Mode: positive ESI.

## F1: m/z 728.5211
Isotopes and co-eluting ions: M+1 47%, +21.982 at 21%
184.0731 <999> = C5H15NO4P+
ID: [M+H]+ of PC 32:3, C40H74NO8P. (p = 0.97). tR 7.3 min. Energy setting: 30.

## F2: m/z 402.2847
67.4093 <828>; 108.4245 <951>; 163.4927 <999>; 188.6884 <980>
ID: Ion formula probably C21H40NO6+. This scan alone may not settle the call. Some main peaks are unassigned, so the spectrum may be mixed. The spectrum may be mixed. tR 7.0 min. Energy setting: 30.

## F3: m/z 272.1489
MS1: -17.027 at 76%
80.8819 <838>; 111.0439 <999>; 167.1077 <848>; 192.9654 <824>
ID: Ion formula probably C13H22NO5+. This scan alone may not settle the call. tR 7.1 min. Energy setting: 30.

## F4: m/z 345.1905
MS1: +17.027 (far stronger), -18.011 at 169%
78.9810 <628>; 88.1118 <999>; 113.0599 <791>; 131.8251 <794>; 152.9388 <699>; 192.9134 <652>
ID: Ion formula probably C17H29O7+. Another ion of the same compound would help confirm this. Some main peaks are unassigned, so the spectrum may be mixed. tR 7.1 min. Energy setting: 30.

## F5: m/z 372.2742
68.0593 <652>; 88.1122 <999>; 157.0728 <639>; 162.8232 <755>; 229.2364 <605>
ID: Composition C20H38NO5+; not identified further. This scan alone may not settle the call. The spectrum may be mixed. tR 7.0 min. Energy setting: 30.

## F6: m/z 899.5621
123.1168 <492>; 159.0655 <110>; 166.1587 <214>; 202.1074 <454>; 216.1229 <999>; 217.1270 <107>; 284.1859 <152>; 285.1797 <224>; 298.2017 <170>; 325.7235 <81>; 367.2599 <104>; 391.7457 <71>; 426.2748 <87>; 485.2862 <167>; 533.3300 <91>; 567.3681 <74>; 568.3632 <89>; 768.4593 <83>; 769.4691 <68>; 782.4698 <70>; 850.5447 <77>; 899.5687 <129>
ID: Small ions: 166.1587 C11H20N+, 123.1168 C9H15+. The spectrum may be mixed. tR 7.1 min. Energy setting: 30.

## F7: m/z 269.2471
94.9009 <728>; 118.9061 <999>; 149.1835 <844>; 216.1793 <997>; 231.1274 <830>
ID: Composition C17H33O2+; not identified further. This scan alone may not settle the call. Some main peaks are unassigned, so the spectrum may be mixed. The spectrum may be mixed. tR 7.3 min. Energy setting: 30.

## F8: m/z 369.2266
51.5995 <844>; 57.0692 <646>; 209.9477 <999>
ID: Ion formula probably C20H33O6+. Another ion of the same compound would help confirm this. Some main peaks are unassigned, so the spectrum may be mixed. The spectrum may be mixed. tR 7.0 min. Energy setting: 30.

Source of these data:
MS platform: Thermo Orbitrap ID-X Tribrid
Study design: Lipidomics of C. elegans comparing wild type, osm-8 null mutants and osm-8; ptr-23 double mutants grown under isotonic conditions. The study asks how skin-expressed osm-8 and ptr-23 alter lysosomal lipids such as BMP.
Method: positive mode lipidomics, C18
Run type: pooled QC
This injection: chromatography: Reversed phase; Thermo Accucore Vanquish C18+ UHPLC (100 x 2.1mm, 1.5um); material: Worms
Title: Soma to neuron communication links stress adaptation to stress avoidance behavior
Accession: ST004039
